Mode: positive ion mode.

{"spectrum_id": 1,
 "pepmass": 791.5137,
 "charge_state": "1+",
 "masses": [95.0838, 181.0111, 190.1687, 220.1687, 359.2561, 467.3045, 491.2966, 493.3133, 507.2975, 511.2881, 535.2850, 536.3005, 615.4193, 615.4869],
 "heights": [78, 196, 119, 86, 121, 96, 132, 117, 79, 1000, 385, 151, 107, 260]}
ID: Tentative composition C43H77NaO9P+. This ion alone may not settle the call. RT 10.5 min.

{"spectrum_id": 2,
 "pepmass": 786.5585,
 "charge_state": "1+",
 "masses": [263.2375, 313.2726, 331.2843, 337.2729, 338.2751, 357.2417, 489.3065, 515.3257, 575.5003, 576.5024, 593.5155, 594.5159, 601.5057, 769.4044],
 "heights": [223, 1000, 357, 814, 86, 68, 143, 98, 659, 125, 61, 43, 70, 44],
 "ann": ["C18H31O+", "C19H37O3+", "C19H39O4+", "C21H37O3+", "", "", "", "", "C37H67O4+", "", "", "", "", ""]}
ID: Tentative composition C43H81NO9P+. A better scan would help confirm this. Confidence 0.72. RT 10.5 min.

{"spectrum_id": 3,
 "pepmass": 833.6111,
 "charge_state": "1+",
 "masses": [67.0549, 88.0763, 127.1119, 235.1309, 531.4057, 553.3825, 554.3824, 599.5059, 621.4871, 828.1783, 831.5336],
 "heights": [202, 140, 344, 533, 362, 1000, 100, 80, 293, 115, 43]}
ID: By mass alone: 127.1119 C8H15O+, 88.0763 C4H10NO+, 67.0549 C5H7+. RT 12.2 min.

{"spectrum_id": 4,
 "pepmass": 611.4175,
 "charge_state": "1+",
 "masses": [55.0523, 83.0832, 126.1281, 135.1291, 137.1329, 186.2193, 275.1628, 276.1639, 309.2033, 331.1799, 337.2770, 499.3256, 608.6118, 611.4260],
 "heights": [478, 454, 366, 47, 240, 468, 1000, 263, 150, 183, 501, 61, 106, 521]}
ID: By mass alone: 137.1329 C10H17+, 126.1281 C8H16N+. RT 10.8 min.

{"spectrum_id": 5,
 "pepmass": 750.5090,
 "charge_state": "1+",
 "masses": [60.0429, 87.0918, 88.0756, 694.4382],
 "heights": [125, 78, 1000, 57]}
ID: By mass alone: 88.0756 C4H10NO+, 87.0918 C4H11N2+. RT 11.1 min.

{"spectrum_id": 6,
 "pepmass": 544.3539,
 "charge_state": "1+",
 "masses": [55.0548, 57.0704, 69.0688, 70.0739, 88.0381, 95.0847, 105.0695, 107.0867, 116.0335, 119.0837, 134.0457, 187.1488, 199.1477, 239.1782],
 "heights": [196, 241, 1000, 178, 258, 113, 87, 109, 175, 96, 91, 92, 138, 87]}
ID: By mass alone: 116.0335 C4H6NO3+, 105.0695 C8H9+, 95.0847 C7H11+, 88.0381 C3H6NO2+, 69.0688 C5H9+, 57.0704 C4H9+, 55.0548 C4H7+. RT 9.0 min.

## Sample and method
Organism: Penicillium atrosanguineum
Instrument: 6545 Q-TOF LC/MS
Preparation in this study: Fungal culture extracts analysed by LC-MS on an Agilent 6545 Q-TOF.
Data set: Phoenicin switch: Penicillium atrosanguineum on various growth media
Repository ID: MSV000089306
